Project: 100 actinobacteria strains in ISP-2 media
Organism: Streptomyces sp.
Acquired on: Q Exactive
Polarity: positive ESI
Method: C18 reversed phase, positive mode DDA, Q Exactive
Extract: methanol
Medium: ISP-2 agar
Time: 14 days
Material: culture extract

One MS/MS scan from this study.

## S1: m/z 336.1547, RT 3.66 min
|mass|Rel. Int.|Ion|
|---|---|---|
|336.1553|100|precursor|
|115.0755|51|C6H11O2+|
|123.0805|47|C8H11O+|
|208.0608|40|C10H10NO4+|
|216.1347|33|C9H18N3O3+|
|113.0599|29|C6H9O2+|
|166.0867|28|C9H12NO2+|
|295.1154|27|C13H17N3O5+•|
|318.1454|27|C16H20N3O4+ (loss of H2O)|
|101.0598|26|C5H9O2+|
|129.1022|23|C6H13N2O+|
|109.0650|18|C7H9O+|
|130.0651|18|C9H8N+|
|169.0863|17|C9H13O3+|
|178.0496|17|C9H8NO3+|
|131.0688|15||
|190.0499|13|C10H8NO3+|
|159.1129|13|C7H15N2O2+|
|111.0805|13|C7H11O+|
|126.0913|12|C7H12NO+|
|290.1017|11|C15H16NO5+ (loss of CH6N2)|
|207.0763|11|C10H11N2O3+|
|111.0441|10|C6H7O2+|
|142.0864|10|C7H12NO2+|
|199.1075|10|C9H15N2O3+|
|128.0709|10|C6H10NO2+|
|319.1292|9|C16H19N2O5+ (loss of NH3)|
|125.0596|9|C7H9O2+|
|142.1230|9|C8H16NO+|
|139.0390|9|C7H7O3+|
|162.0552|8|C9H8NO2+|
|127.0755|8|C7H11O2+|
|234.1489|8|C14H20NO2+|
|249.1230|8|C13H17N2O3+ (loss of C3H5NO2)|
|139.0754|7|C8H11O2+|
|100.0758|7|C5H10NO+|
Interpretation: Ion C16H22N3O5+, likely [M+H]+ of C16H21N3O5; structure open.
Possible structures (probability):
NC(CCCCNC(=O)C1COC(c2ccccc2O)=N1)C(=O)O as [M+H]+ (in silico): 12%
NCCCCC(NC(=O)C1COC(c2ccccc2O)=N1)C(=O)O as [M+H]+ (in silico): 4%
NCCCCC(NC(=O)C(CO)NC(=O)c1ccccc1O)C(=O)O as [M+H-H2O]+ (in silico): 3%
none of these: 81%
